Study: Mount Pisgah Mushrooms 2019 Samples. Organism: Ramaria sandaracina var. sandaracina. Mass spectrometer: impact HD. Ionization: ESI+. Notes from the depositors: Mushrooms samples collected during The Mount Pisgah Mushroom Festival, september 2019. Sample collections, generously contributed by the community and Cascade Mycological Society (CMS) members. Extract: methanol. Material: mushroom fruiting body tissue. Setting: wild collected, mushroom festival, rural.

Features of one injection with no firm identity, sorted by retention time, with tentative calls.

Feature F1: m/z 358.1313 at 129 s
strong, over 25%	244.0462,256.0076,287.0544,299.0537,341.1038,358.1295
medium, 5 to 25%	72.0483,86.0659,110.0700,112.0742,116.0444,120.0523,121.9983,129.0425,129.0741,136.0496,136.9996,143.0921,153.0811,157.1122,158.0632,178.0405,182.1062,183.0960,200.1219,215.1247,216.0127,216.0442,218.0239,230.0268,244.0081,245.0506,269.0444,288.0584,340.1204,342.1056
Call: Precursor loses NH3 to 341.1038. By mass alone: 143.0921 C5H11N4O+. No confident formula. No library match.

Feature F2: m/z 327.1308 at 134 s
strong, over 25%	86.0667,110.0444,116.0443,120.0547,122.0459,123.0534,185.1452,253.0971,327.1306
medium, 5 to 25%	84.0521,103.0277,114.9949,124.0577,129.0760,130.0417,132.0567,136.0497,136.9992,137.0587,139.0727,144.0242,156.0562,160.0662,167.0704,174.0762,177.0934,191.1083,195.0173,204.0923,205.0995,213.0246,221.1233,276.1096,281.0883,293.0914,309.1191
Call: Precursor loses H2O to 309.1191, C2H6O to 281.0883. No confident formula. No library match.

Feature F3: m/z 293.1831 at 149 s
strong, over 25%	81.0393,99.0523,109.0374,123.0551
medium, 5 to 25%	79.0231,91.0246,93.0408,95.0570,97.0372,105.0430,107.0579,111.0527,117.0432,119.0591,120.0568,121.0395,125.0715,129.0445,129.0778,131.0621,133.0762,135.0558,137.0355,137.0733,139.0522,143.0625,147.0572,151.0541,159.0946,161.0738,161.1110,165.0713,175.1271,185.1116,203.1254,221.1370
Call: By mass alone: 125.0715 C6H9N2O+. No confident formula. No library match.
